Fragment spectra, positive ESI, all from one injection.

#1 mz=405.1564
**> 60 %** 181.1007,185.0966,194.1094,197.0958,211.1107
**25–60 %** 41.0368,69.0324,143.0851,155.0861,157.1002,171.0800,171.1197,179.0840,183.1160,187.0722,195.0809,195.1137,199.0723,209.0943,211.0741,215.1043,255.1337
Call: Likely formula C21H24O8 ([M+H]+, ion C21H25O8+). Estimated probability 0.72. It comes off at 3.9 min.
Annotated peaks: 69.0324 C4H5O+; 143.0851 C11H11+; 157.1002 C12H13+; 171.0800 C12H11O+; 179.0840 C14H11+; 181.1007 C14H13+; 183.1160 C14H15+; 197.0958 C14H13O+; 209.0943 C15H13O+; 211.0741 C14H11O2+; 211.1107 C15H15O+; 215.1043 C14H15O2+

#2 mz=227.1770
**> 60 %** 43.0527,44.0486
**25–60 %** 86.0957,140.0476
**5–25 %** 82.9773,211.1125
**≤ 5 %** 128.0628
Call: Composition C12H23N2O2+; not identified further. This scan alone may not settle the call. Much of the strong signal is not assigned to this ion. It comes off at 3.9 min.

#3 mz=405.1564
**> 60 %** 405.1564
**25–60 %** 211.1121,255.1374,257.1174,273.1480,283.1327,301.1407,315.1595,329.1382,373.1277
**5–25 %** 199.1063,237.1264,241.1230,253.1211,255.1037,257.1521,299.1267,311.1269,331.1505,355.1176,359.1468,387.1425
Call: Mass differences fit H2O to 387.1425, CH2O2 to 359.1468, C2H2O3 to 331.1505. It comes off at 3.9 min.

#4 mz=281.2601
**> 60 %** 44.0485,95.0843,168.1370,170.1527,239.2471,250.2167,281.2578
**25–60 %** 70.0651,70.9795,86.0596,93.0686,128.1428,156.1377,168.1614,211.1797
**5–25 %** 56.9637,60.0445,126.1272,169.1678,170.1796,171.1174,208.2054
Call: Best ion formula, uncertain: C17H33N2O+. Estimated probability 0.81. It comes off at 3.8 min.
Annotated peaks: 44.0485 C2H6N+; 60.0445 C2H6NO+; 70.0651 C4H8N+; 86.0596 C4H8NO+; 93.0686 C7H9+; 95.0843 C7H11+; 126.1272 C8H16N+; 128.1428 C8H18N+; 156.1377 C9H18NO+; 168.1370 C10H18NO+; 169.1678 C10H21N2+; 170.1527 C10H20NO+; 208.2054 C14H26N+; 211.1797 C12H23N2O+; 239.2471 C15H31N2+; 281.2578 C17H33N2O+ (precursor)

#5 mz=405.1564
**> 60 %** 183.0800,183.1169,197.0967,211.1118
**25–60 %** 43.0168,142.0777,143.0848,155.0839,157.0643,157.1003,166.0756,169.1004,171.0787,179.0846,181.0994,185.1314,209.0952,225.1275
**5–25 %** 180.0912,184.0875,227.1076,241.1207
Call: Best ion formula, uncertain: C21H25O8+. Estimated probability 0.84. It comes off at 3.8 min.
Annotated peaks: 43.0168 C2H3O+; 142.0777 C11H10+•; 143.0848 C11H11+; 155.0839 C12H11+; 157.0643 C11H9O+; 157.1003 C12H13+; 166.0756 C13H10+•; 169.1004 C13H13+; 171.0787 C12H11O+; 179.0846 C14H11+; 180.0912 C14H12+•; 181.0994 C14H13+; 183.0800 C13H11O+; 184.0875 C13H12O+•; 185.1314 C14H17+; 209.0952 C15H13O+; 241.1207 C16H17O2+

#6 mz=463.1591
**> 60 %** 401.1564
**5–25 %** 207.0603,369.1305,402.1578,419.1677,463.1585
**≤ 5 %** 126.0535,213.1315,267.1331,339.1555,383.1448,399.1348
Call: Formula candidates: C22H22F3N4O4+ 0.12. It comes off at 3.9 min.

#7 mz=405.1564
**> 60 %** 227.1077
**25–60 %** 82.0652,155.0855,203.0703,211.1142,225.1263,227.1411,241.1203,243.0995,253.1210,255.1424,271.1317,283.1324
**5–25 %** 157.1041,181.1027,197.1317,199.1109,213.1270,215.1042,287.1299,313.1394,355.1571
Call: Best ion formula, uncertain: C21H25O8+. This scan alone may not settle the call. Estimated probability 0.82. It comes off at 3.9 min.
Annotated peaks: 155.0855 C12H11+; 197.1317 C15H17+; 199.1109 C14H15O+; 213.1270 C15H17O+; 215.1042 C14H15O2+; 225.1263 C16H17O+; 227.1411 C16H19O+; 241.1203 C16H17O2+; 243.0995 C15H15O3+; 253.1210 C17H17O2+; 271.1317 C17H19O3+; 283.1324 C18H19O3+; 313.1394 C19H21O4+

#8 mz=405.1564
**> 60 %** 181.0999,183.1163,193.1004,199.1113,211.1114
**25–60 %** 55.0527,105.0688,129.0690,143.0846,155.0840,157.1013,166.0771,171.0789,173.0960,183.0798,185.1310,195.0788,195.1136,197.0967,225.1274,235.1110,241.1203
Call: Best ion formula, uncertain: C21H25O8+. Estimated probability 0.82. It comes off at 3.9 min.
Annotated peaks: 105.0688 C8H9+; 129.0690 C10H9+; 143.0846 C11H11+; 155.0840 C12H11+; 166.0771 C13H10+•; 171.0789 C12H11O+; 173.0960 C12H13O+; 181.0999 C14H13+; 183.0798 C13H11O+; 183.1163 C14H15+; 185.1310 C14H17+; 193.1004 C15H13+; 195.0788 C14H11O+; 199.1113 C14H15O+; 211.1114 C15H15O+; 235.1110 C17H15O+; 241.1203 C16H17O2+

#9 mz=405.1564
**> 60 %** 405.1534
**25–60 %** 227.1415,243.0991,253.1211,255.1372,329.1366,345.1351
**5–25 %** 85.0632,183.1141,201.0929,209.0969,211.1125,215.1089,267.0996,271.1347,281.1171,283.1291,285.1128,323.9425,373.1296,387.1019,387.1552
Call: Composition C21H25O8+; not identified further. This scan alone may not settle the call. It comes off at 3.9 min.

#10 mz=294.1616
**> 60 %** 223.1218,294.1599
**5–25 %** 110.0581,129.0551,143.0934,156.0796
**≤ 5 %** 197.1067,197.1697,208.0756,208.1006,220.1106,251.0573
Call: Best ion formula, uncertain: C18H20N3O+. May be an in-source fragment. Estimated probability 0.80. It comes off at 3.9 min.
Annotated peaks: 156.0796 C11H10N+; 197.1067 C13H13N2+; 208.0756 C14H10NO+; 220.1106 C16H14N+; 223.1218 C15H15N2+; 294.1599 C18H20N3O+ (precursor)

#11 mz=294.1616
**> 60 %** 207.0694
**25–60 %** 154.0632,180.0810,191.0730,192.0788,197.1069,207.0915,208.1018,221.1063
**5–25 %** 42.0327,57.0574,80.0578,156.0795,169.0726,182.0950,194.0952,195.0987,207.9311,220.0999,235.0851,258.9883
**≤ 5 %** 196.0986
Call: Best ion formula, uncertain: C18H20N3O+. May be an in-source fragment. It comes off at 3.9 min.

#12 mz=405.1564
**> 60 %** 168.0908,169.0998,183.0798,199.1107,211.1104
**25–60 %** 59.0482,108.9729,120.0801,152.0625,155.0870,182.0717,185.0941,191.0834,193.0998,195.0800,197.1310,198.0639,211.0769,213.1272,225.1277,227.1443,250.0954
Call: Low-mass fragments fit 169.0998 C13H13+, 120.0801 C8H10N+, 59.0482 C3H7O+. It comes off at 3.9 min.

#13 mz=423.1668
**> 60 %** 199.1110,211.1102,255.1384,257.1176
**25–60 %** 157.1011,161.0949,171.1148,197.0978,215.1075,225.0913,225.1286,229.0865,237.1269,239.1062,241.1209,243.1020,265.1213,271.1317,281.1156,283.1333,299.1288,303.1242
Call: Composition C21H27O9+; not identified further. This scan alone may not settle the call. It comes off at 3.9 min.

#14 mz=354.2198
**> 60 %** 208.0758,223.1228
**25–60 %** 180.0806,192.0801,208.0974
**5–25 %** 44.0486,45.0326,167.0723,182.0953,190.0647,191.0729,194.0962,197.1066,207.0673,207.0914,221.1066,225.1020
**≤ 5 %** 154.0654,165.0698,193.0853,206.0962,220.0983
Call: Likely formula C21H27N3O2 ([M+H]+, ion C21H28N3O2+). Estimated probability 0.99. It comes off at 3.8 min.
Annotated peaks: 44.0486 C2H6N+; 45.0326 C2H5O+; 180.0806 C13H10N+; 182.0953 C13H12N+; 190.0647 C14H8N+; 191.0729 C14H9N+•; 192.0801 C14H10N+; 194.0962 C14H12N+; 197.1066 C13H13N2+; 207.0673 C14H9NO+•; 207.0914 C14H11N2+; 208.0974 C14H12N2+•; 221.1066 C15H13N2+; 223.1228 C15H15N2+; 225.1020 C14H13N2O+
Ranked candidates for C21H27N3O2 [M+H]+: CC(C)C(CO)NC(=O)C1C=C2c3cccc4[nH]cc(c34)CC2N(C)C1 (in silico) 0.14; CC(O)CC(C)NC(=O)C1C=C2c3cccc4[nH]cc(c34)CC2N(C)C1 (in silico) 0.03; something else 0.83

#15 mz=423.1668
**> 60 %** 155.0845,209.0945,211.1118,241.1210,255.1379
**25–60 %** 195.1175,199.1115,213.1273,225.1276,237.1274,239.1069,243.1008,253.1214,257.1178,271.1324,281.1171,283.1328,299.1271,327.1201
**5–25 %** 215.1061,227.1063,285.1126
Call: Likely formula C21H26O9 ([M+H]+, ion C21H27O9+). Estimated probability 0.95. It comes off at 3.9 min.
Annotated peaks: 155.0845 C12H11+; 199.1115 C14H15O+; 209.0945 C15H13O+; 213.1273 C15H17O+; 215.1061 C14H15O2+; 227.1063 C15H15O2+; 237.1274 C17H17O+; 241.1210 C16H17O2+; 243.1008 C15H15O3+; 253.1214 C17H17O2+; 255.1379 C17H19O2+; 271.1324 C17H19O3+; 281.1171 C18H17O3+; 283.1328 C18H19O3+; 299.1271 C18H19O4+; 327.1201 C19H19O5+

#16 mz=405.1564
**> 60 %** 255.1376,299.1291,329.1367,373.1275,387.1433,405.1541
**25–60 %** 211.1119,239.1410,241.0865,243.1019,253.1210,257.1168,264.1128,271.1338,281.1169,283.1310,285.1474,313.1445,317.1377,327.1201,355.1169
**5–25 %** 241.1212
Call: Likely formula C21H24O8 ([M+H]+, ion C21H25O8+). Estimated probability 0.72. It comes off at 3.9 min.
Annotated peaks: 239.1410 C17H19O+; 241.1212 C16H17O2+; 253.1210 C17H17O2+; 255.1376 C17H19O2+; 257.1168 C16H17O3+; 264.1128 C18H16O2+•; 281.1169 C18H17O3+; 283.1310 C18H19O3+; 285.1474 C18H21O3+; 317.1377 C18H21O5+; 327.1201 C19H19O5+; 329.1367 C19H21O5+; 355.1169 C20H19O6+; 373.1275 C20H21O7+; 387.1433 C21H23O7+; 405.1541 C21H25O8+ (precursor)

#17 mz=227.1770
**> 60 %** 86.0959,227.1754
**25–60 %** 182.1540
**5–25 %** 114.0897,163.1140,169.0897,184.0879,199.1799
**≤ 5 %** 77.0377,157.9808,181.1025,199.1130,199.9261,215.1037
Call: Likely formula C12H22N2O2 ([M+H]+, ion C12H23N2O2+). This scan alone may not settle the call. Estimated probability 0.91. It comes off at 3.9 min.
Annotated peaks: 77.0377 C6H5+; 86.0959 C5H12N+; 114.0897 C6H12NO+; 199.1799 C11H23N2O+; 227.1754 C12H23N2O2+ (precursor)
Ranked candidates for C12H22N2O2 [M+H]+: Cyclo(L-leucyl-leucyl), CC(C)CC1NC(=O)C(CC(C)C)NC1=O 0.30; Cyclo-(Leu-Ile), CCC(C)C1N=C(O)C(CC(C)C)N=C1O 0.09; cyclo(L-isoleucyl-isoleucyl), CCC(C)C1NC(=O)C(C(C)CC)NC1=O 0.05; something else 0.56

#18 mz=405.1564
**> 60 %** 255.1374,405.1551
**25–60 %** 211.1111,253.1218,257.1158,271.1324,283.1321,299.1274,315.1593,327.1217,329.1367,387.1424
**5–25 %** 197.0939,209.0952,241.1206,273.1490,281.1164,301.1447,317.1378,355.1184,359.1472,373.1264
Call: Mass differences fit H2O to 387.1424, CH4O to 373.1264, CH2O2 to 359.1472. Formula candidates: C22H21N4O4+ 0.12. It comes off at 3.8 min.

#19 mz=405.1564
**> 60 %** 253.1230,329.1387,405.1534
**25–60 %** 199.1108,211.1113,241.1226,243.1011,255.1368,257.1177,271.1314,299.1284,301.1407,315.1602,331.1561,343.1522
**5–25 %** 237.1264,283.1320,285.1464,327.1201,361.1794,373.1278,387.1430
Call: Likely formula C21H24O8 ([M+H]+, ion C21H25O8+). Estimated probability 0.80. It comes off at 3.8 min.
Annotated peaks: 199.1108 C14H15O+; 211.1113 C15H15O+; 237.1264 C17H17O+; 243.1011 C15H15O3+; 255.1368 C17H19O2+; 271.1314 C17H19O3+; 283.1320 C18H19O3+; 285.1464 C18H21O3+; 301.1407 C18H21O4+; 327.1201 C19H19O5+; 343.1522 C20H23O5+; 373.1278 C20H21O7+; 387.1430 C21H23O7+; 405.1534 C21H25O8+ (precursor)

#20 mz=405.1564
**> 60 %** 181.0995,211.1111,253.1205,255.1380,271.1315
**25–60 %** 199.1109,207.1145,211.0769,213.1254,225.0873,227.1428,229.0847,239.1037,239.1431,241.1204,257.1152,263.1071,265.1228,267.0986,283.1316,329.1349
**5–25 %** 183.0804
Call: Likely formula C21H24O8 ([M+H]+, ion C21H25O8+). Estimated probability 0.89. It comes off at 3.9 min.
Annotated peaks: 181.0995 C14H13+; 183.0804 C13H11O+; 199.1109 C14H15O+; 207.1145 C16H15+; 211.1111 C15H15O+; 213.1254 C15H17O+; 227.1428 C16H19O+; 229.0847 C14H13O3+; 239.1037 C16H15O2+; 239.1431 C17H19O+; 241.1204 C16H17O2+; 253.1205 C17H17O2+; 255.1380 C17H19O2+; 257.1152 C16H17O3+; 267.0986 C17H15O3+; 271.1315 C17H19O3+; 283.1316 C18H19O3+; 329.1349 C19H21O5+
Ranked candidates for C21H24O8 [M+H]+: CC(=O)OC1C=CC23OC(=O)C1(C)C2C(C(=O)O)C12CC(=O)C(CO)(CCC13)C2 0.12; something else 0.88

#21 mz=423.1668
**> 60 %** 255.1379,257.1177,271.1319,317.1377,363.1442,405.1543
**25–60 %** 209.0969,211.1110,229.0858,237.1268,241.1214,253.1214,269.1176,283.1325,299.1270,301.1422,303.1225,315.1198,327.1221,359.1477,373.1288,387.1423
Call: Likely formula C21H26O9 ([M+H]+, ion C21H27O9+). Estimated probability 0.96. It comes off at 3.8 min.
Annotated peaks: 211.1110 C15H15O+; 229.0858 C14H13O3+; 237.1268 C17H17O+; 241.1214 C16H17O2+; 253.1214 C17H17O2+; 255.1379 C17H19O2+; 271.1319 C17H19O3+; 283.1325 C18H19O3+; 299.1270 C18H19O4+; 301.1422 C18H21O4+; 303.1225 C17H19O5+; 315.1198 C18H19O5+; 317.1377 C18H21O5+; 327.1221 C19H19O5+; 359.1477 C20H23O6+; 387.1423 C21H23O7+; 405.1543 C21H25O8+

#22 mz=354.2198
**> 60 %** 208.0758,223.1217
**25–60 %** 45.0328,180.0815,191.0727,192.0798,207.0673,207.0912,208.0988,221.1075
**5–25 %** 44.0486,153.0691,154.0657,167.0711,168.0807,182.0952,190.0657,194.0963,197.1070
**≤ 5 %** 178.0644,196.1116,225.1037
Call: Likely formula C21H27N3O2 ([M+H]+, ion C21H28N3O2+). Estimated probability 0.99. It comes off at 3.9 min.
Annotated peaks: 44.0486 C2H6N+; 45.0328 C2H5O+; 153.0691 C12H9+; 168.0807 C12H10N+; 178.0644 C13H8N+; 182.0952 C13H12N+; 191.0727 C14H9N+•; 192.0798 C14H10N+; 194.0963 C14H12N+; 196.1116 C14H14N+; 197.1070 C13H13N2+; 207.0673 C14H9NO+•; 207.0912 C14H11N2+; 208.0988 C14H12N2+•; 223.1217 C15H15N2+
Ranked candidates for C21H27N3O2 [M+H]+: CC(C)C(CO)NC(=O)C1C=C2c3cccc4[nH]cc(c34)CC2N(C)C1 (in silico) 0.14; CC(O)CC(C)NC(=O)C1C=C2c3cccc4[nH]cc(c34)CC2N(C)C1 (in silico) 0.03; something else 0.83

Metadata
Organism or sample type: Aspergillus parvulus
Instrument: 6545 Q-TOF LC/MS
Study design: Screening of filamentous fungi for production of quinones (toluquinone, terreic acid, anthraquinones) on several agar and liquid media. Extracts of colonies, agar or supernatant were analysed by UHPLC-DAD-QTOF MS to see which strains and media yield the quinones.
Medium: malt extract autolysate agar (Oxoid)
Setting: agar plate screening
Strain: IBT 22039
Study: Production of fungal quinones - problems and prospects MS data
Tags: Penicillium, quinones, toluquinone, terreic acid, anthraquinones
